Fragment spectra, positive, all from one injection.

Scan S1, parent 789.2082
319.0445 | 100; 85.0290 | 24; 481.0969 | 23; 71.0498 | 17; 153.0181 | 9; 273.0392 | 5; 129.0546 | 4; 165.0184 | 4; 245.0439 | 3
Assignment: [M+H]+ of C33H40O22; a weak lead is CC1OC(Oc2c(-c3cc(O)c(O)c(O)c3)oc3cc(O)cc(O)c3c2=O)C(OC2OC(CO)C(O)C(OC3OC(CO)C(O)C(O)C3O)C2O)C(O)C1O or something close to it. Class: Flavonoids. Energy setting: 27.5.
Peaks: 71.0498 C4H7O+; 85.0290 C4H5O2+; 153.0181 C7H5O4+; 273.0392 C14H9O6+; 319.0445 C15H11O8+; 481.0969 C21H21O13+

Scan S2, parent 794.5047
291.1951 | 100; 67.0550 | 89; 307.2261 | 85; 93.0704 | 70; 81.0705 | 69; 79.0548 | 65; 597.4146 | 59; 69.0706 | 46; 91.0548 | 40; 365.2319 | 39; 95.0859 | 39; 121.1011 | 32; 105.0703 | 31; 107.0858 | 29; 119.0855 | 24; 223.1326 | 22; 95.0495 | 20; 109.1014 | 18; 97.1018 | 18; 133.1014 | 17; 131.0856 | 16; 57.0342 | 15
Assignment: Likely formula C43H68O12 ([M+NH4]+, ion C43H72NO12+). Energy setting: 27.5.
Peaks: 57.0342 C3H5O+; 67.0550 C5H7+; 69.0706 C5H9+; 79.0548 C6H7+; 81.0705 C6H9+; 91.0548 C7H7+; 93.0704 C7H9+; 95.0495 C6H7O+; 95.0859 C7H11+; 97.1018 C7H13+; 105.0703 C8H9+; 107.0858 C8H11+; 109.1014 C8H13+; 119.0855 C9H11+; 121.1011 C9H13+; 131.0856 C10H11+; 133.1014 C10H13+; 223.1326 C13H19O3+; 291.1951 C18H27O3+; 365.2319 C21H33O5+; 597.4146 C37H57O6+ (loss of C6H15NO6)

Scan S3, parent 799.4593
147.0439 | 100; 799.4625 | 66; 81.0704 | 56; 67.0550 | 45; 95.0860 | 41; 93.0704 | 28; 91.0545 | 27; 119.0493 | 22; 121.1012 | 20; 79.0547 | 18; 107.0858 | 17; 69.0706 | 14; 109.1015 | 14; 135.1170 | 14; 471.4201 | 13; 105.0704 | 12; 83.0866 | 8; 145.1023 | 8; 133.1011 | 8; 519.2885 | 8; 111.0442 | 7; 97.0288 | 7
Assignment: Fragments with one fitting formula: 135.1170 C10H15+, 133.1011 C10H13+, 121.1012 C9H13+, 111.0442 C6H7O2+, 109.1015 C8H13+, 107.0858 C8H11+, 105.0704 C8H9+, 97.0288 C5H5O2+, 95.0860 C7H11+, 93.0704 C7H9+, 91.0545 C7H7+, 81.0704 C6H9+, 79.0547 C6H7+. Energy setting: 27.5.

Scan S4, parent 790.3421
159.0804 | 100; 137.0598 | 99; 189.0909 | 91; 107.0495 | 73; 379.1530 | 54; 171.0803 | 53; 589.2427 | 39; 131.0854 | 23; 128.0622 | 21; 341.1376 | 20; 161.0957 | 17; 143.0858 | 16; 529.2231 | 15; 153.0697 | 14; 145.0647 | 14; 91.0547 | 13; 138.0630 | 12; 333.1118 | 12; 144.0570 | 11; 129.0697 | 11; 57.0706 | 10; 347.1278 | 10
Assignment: Fragments with one fitting formula: 143.0858 C11H11+, 131.0854 C10H11+, 129.0697 C10H9+, 107.0495 C7H7O+, 91.0547 C7H7+. Energy setting: 27.5.

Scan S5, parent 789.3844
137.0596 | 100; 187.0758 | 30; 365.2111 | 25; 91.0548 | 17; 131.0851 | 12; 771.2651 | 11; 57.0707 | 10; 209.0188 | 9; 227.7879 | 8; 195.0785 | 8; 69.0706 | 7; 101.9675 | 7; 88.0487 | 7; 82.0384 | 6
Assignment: Fragments with one fitting formula: 131.0851 C10H11+, 91.0548 C7H7+. Energy setting: 27.5.

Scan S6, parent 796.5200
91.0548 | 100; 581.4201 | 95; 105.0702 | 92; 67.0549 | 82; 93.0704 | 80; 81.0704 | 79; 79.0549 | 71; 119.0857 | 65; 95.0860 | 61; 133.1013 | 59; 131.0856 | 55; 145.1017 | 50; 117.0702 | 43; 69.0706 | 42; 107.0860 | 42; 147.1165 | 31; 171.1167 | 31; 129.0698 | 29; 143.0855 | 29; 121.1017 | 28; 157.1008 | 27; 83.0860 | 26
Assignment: Fragments with one fitting formula: 171.1167 C13H15+, 157.1008 C12H13+, 147.1165 C11H15+, 145.1017 C11H13+, 143.0855 C11H11+, 133.1013 C10H13+, 131.0856 C10H11+, 129.0698 C10H9+, 121.1017 C9H13+, 119.0857 C9H11+, 117.0702 C9H9+, 107.0860 C8H11+, 105.0702 C8H9+, 95.0860 C7H11+, 93.0704 C7H9+, 91.0548 C7H7+, 83.0860 C6H11+, 81.0704 C6H9+, 79.0549 C6H7+. Energy setting: 27.5.

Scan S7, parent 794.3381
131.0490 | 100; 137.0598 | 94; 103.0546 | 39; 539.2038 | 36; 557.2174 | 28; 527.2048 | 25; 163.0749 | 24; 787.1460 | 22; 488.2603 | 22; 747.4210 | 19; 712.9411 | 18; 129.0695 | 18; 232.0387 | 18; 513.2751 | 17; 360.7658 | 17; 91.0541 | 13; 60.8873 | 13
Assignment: Ion formula probably C42H52NO14+. Energy setting: 27.5.
Peaks: 91.0541 C7H7+; 103.0546 C8H7+; 129.0695 C10H9+; 131.0490 C9H7O+; 137.0598 C8H9O2+; 163.0749 C10H11O2+; 488.2603 C34H34NO2+; 557.2174 C33H33O8+

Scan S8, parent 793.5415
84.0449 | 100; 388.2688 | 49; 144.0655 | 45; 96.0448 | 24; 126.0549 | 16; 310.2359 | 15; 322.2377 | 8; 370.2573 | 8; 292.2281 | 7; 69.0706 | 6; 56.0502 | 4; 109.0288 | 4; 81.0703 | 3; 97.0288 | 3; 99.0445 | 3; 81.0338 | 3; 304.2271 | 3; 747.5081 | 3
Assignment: Fragments with one fitting formula: 144.0655 C6H10NO3+, 126.0549 C6H8NO2+, 96.0448 C5H6NO+, 84.0449 C4H6NO+. Energy setting: 27.5.

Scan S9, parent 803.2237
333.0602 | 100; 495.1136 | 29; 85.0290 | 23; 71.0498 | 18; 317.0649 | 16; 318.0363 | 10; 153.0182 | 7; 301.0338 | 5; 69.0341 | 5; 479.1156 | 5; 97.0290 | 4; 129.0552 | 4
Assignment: [M+H]+ of C34H42O22; a weak lead is Laricitrin 3-rutinoside-7-glucoside, COc1cc(-c2oc3cc(OC4OC(CO)C(O)C(O)C4O)cc(O)c3c(=O)c2OC2OC(COC3OC(C)C(O)C(O)C3O)C(O)C(O)C2O)cc(O)c1O or something close to it. Class: Flavonoids. Energy setting: 27.5.
Peaks: 69.0341 C4H5O+; 71.0498 C4H7O+; 85.0290 C4H5O2+; 153.0182 C7H5O4+; 301.0338 C15H9O7+; 317.0649 C16H13O7+; 333.0602 C16H13O8+; 495.1136 C22H23O13+

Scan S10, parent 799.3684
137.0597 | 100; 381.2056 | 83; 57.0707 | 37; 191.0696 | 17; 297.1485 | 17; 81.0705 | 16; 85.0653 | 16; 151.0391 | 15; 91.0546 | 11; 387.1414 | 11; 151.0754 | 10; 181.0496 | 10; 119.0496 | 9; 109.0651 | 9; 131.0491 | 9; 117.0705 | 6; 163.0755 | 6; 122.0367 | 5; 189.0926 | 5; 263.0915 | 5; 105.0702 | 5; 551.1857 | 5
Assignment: Fragments with one fitting formula: 117.0705 C9H9+, 109.0651 C7H9O+, 91.0546 C7H7+, 85.0653 C5H9O+. Energy setting: 27.5.

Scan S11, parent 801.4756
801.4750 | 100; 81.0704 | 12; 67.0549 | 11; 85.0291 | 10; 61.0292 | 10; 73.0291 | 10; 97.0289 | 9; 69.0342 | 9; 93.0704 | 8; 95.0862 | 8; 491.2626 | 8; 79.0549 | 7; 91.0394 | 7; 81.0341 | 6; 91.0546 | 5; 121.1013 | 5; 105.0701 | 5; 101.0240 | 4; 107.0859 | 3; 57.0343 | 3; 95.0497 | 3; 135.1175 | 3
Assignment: Ion formula probably C43H70NaO12+. Energy setting: 27.5.
Peaks: 57.0343 C3H5O+; 61.0292 C2H5O2+; 67.0549 C5H7+; 69.0342 C4H5O+; 73.0291 C3H5O2+; 79.0549 C6H7+; 81.0341 C5H5O+; 81.0704 C6H9+; 85.0291 C4H5O2+; 91.0394 C3H7O3+; 91.0546 C7H7+; 93.0704 C7H9+; 95.0497 C6H7O+; 95.0862 C7H11+; 97.0289 C5H5O2+; 101.0240 C4H5O3+; 105.0701 C8H9+; 107.0859 C8H11+; 121.1013 C9H13+; 135.1175 C10H15+; 491.2626 C25H40NaO8+; 801.4750 C43H70NaO12+ (precursor)

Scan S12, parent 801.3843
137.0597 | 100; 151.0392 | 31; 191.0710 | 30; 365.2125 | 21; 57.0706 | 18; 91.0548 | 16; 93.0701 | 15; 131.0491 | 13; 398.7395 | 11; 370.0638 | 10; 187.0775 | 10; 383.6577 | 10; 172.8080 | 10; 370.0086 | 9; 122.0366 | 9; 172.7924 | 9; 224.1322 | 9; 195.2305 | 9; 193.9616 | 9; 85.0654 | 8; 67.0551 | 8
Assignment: Ion formula probably C46H57O12+. Energy setting: 27.5.
Peaks: 57.0706 C4H9+; 67.0551 C5H7+; 85.0654 C5H9O+; 91.0548 C7H7+; 93.0701 C7H9+; 131.0491 C9H7O+; 137.0597 C8H9O2+; 151.0392 C8H7O3+; 191.0710 C11H11O3+; 365.2125 C24H29O3+

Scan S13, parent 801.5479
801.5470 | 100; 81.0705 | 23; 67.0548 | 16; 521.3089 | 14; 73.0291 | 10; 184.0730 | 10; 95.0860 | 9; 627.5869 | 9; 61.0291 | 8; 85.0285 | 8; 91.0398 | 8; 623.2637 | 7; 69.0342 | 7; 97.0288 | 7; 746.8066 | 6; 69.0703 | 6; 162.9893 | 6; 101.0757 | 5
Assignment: Fragments with one fitting formula: 97.0288 C5H5O2+, 95.0860 C7H11+, 85.0285 C4H5O2+, 81.0705 C6H9+, 69.0703 C5H9+, 67.0548 C5H7+. Energy setting: 27.5.

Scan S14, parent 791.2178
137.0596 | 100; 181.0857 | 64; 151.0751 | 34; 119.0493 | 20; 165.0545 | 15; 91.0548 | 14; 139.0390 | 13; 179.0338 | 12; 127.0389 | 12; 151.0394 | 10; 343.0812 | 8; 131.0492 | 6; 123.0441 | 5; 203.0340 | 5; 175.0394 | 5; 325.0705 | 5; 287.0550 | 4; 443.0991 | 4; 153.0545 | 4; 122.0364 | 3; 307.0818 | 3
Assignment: Fragments with one fitting formula: 139.0390 C7H7O3+, 127.0389 C6H7O3+, 123.0441 C7H7O2+, 91.0548 C7H7+. Energy setting: 27.5.

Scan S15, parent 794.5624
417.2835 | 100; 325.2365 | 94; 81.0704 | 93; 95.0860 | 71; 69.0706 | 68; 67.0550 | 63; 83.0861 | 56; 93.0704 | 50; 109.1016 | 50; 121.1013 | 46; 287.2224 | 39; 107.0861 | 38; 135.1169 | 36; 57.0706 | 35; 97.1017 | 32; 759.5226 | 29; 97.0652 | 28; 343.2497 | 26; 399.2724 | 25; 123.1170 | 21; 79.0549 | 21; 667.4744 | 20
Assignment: Fragments with one fitting formula: 135.1169 C10H15+, 123.1170 C9H15+, 121.1013 C9H13+, 109.1016 C8H13+, 107.0861 C8H11+, 97.1017 C7H13+, 97.0652 C6H9O+, 95.0860 C7H11+, 93.0704 C7H9+, 83.0861 C6H11+, 81.0704 C6H9+. Energy setting: 27.5.

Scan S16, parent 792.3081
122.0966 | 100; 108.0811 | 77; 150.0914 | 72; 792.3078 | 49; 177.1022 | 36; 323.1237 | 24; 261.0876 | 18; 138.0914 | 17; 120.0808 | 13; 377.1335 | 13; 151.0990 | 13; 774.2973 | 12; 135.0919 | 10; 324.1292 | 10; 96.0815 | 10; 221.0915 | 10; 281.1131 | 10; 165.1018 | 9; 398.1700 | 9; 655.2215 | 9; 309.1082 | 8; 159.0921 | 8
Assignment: Precursor loses H2O to 774.2973. Fragments with one fitting formula: 159.0921 C10H11N2+, 150.0914 C9H12NO+, 138.0914 C8H12NO+, 135.0919 C8H11N2+, 122.0966 C8H12N+, 120.0808 C8H10N+, 108.0811 C7H10N+. Energy setting: 27.5.

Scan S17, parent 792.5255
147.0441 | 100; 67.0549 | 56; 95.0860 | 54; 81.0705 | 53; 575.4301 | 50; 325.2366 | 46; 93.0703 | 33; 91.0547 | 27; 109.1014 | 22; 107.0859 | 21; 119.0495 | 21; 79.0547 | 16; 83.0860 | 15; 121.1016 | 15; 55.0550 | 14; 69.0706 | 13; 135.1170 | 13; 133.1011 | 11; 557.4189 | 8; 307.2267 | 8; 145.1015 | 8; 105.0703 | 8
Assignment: Ion formula probably C44H74NO11+. Energy setting: 27.5.
Peaks: 55.0550 C4H7+; 67.0549 C5H7+; 69.0706 C5H9+; 79.0547 C6H7+; 81.0705 C6H9+; 83.0860 C6H11+; 91.0547 C7H7+; 93.0703 C7H9+; 95.0860 C7H11+; 105.0703 C8H9+; 107.0859 C8H11+; 109.1014 C8H13+; 119.0495 C8H7O+; 121.1016 C9H13+; 133.1011 C10H13+; 135.1170 C10H15+; 145.1015 C11H13+; 147.0441 C9H7O2+; 307.2267 C19H31O3+; 557.4189 C35H57O5+; 575.4301 C35H59O6+

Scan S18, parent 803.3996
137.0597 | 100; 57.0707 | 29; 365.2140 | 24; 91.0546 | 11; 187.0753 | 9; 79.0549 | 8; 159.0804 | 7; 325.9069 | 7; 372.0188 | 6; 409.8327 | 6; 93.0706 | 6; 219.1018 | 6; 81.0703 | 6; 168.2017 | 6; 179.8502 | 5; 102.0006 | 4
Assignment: Fragments with one fitting formula: 91.0546 C7H7+, 81.0703 C6H9+. Energy setting: 27.5.

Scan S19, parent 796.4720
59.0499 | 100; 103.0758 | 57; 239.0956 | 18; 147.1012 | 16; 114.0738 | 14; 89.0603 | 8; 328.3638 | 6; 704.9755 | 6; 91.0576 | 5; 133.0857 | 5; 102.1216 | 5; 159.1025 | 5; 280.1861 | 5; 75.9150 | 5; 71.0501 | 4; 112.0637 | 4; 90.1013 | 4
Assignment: Fragments with one fitting formula: 147.1012 C7H15O3+, 133.0857 C6H13O3+, 103.0758 C5H11O2+, 89.0603 C4H9O2+. Energy setting: 27.5.

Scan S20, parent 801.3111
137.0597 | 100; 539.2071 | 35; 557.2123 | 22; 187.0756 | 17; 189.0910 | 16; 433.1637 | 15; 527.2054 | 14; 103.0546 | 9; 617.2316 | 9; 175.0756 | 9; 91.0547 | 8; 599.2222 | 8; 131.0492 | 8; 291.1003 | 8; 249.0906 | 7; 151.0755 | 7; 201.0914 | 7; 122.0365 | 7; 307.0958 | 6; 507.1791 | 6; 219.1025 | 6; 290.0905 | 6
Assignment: Fragments with one fitting formula: 103.0546 C8H7+, 91.0547 C7H7+. Energy setting: 27.5.

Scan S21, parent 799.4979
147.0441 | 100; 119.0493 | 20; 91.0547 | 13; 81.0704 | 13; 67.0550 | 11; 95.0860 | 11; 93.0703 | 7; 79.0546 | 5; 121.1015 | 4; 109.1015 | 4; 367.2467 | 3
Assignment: Fragments with one fitting formula: 95.0860 C7H11+, 93.0703 C7H9+, 91.0547 C7H7+, 81.0704 C6H9+. Energy setting: 27.5.

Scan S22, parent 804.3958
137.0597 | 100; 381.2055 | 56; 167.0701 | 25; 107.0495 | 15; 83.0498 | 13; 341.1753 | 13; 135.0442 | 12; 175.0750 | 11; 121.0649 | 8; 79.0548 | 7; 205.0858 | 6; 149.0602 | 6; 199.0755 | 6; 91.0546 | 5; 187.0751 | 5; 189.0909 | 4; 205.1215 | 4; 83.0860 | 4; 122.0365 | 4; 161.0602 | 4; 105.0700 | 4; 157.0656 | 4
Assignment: Fragments with one fitting formula: 121.0649 C8H9O+, 107.0495 C7H7O+, 91.0546 C7H7+, 83.0498 C5H7O+, 79.0548 C6H7+. Energy setting: 27.5.

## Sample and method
Source given for the study: Ginkgo biloba
MS platform: Q Exactive
Study: Reference metabolome of Ginkgo biloba, several tissues, redundant spectra removed
